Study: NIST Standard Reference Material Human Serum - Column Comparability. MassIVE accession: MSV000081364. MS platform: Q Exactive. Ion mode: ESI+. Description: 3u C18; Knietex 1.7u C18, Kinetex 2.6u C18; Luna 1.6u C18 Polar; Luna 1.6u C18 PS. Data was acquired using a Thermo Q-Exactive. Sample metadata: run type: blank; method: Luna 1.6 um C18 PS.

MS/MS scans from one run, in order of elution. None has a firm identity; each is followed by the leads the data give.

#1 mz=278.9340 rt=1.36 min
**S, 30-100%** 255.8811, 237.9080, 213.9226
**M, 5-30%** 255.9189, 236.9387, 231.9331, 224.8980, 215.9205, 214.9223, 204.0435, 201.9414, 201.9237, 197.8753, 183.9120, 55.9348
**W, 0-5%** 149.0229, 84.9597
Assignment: Reads as inorganic or metal-containing ion.

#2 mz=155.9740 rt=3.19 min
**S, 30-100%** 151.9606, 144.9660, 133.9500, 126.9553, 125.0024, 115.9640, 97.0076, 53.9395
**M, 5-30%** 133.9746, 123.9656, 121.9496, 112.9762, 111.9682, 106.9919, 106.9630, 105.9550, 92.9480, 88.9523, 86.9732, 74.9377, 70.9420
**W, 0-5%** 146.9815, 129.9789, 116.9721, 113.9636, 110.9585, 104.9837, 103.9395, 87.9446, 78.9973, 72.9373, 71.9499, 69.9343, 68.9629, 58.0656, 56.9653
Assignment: Reads as inorganic or metal-containing ion.

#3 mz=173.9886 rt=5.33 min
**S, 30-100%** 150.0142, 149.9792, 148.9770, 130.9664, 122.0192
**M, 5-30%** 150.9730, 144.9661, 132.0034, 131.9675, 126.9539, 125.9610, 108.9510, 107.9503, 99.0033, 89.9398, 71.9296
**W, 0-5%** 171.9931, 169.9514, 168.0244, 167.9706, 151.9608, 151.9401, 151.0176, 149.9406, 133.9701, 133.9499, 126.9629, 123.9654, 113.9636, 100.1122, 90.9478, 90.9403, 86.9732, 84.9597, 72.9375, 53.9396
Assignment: Reads as inorganic or metal-containing ion.

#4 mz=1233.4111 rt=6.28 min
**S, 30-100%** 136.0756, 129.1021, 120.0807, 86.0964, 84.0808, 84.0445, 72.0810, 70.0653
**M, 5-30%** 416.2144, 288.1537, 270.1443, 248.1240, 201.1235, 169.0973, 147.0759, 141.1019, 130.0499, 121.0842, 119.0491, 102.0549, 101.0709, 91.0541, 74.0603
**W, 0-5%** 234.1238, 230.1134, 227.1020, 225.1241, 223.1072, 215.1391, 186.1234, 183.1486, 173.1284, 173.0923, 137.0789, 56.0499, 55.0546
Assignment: No annotation.

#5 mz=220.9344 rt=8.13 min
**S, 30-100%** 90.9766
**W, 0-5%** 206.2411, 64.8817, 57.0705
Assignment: Reads as inorganic or metal-containing ion.

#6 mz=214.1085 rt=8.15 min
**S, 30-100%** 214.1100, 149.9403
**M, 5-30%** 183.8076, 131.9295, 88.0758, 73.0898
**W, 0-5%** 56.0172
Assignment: Precursor loses C2H8NO4P to 73.0898.

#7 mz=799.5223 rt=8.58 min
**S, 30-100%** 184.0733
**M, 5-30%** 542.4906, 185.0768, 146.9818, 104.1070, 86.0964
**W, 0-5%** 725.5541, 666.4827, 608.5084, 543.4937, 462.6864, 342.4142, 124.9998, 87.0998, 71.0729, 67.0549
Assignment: Unknown.

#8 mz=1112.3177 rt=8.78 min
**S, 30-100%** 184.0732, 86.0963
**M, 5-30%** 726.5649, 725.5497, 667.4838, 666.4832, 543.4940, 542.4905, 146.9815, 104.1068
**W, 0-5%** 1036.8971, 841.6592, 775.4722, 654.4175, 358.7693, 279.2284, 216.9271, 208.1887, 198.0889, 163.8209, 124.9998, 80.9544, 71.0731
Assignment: No annotation.

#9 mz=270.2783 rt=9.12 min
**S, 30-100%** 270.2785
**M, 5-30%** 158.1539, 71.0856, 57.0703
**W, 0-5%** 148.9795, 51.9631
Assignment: C17H36NO+; most likely C17H35NO as [M+H]+. No structure assigned.
Structure candidates for C17H35NO [M+H]+, most likely first: 7-methyl-N-octyloctanamide, CCCCCCCCNC(=O)CCCCCC(C)C, p=0.24 | N-octylnonanamide, CCCCCCCCNC(=O)CCCCCCCC, p=0.07 | Capsi-amide, CC(=O)NCCCCCCCCCCCCC(C)C, p=0.07 | not listed, p=0.62
Annotated peaks: 270.2785 = C17H36NO+ (precursor) | 158.1539 = C9H20NO+ | 71.0856 = C5H11+ | 57.0703 = C4H9+

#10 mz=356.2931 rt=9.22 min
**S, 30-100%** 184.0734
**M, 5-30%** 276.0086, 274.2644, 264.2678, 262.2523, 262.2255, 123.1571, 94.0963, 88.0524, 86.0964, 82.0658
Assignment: No confident match or formula.

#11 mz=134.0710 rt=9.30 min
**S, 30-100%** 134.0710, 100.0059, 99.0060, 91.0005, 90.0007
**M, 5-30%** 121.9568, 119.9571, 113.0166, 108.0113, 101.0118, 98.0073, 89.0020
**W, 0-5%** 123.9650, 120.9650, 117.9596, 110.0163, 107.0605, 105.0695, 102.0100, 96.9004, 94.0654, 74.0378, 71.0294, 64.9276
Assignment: Tentative composition C7H8N3+. This scan alone may not settle the call. Much of the strong signal is not assigned to this ion.

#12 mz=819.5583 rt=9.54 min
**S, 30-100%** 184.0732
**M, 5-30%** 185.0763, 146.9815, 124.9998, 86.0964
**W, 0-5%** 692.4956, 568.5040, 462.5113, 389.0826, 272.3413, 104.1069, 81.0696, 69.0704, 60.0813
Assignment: Tentative composition C44H81N2NaO8P+. This ion alone may not settle the call.
Annotated peaks: 568.5040 = C36H67NNaO2+ | 146.9815 = C2H5NaO4P+ | 86.0964 = C5H12N+

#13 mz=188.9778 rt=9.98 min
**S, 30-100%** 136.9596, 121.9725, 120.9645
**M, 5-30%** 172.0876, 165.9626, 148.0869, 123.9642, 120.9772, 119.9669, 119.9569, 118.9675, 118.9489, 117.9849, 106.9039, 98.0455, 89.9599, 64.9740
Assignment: Reads as inorganic or metal-containing ion.

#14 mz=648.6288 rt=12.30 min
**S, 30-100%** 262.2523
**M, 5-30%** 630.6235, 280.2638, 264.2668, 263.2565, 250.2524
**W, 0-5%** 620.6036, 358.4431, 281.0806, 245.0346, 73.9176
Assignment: Candidate ion formulas, none certain: C42H82NO3+ (score 0.81, explains 58%). Top candidate: [M+H]+ of C42H81NO3. Under C42H82NO3+: fragment formulas: 280.2638 C18H34NO+, 264.2668 C18H34N+, 262.2523 C18H32N+, 250.2524 C17H32N+.

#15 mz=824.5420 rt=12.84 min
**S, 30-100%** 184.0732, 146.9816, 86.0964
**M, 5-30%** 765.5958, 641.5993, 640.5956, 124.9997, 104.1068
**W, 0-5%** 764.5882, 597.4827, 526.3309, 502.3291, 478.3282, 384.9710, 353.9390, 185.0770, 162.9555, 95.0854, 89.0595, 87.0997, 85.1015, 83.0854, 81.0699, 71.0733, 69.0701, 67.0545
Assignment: Tentative composition C45H79NO10P+.
Annotated peaks: 478.3282 = C24H49NO6P+ | 184.0732 = C5H15NO4P+ | 124.9997 = C2H6O4P+ | 104.1068 = C5H14NO+ | 86.0964 = C5H12N+ | 81.0699 = C6H9+
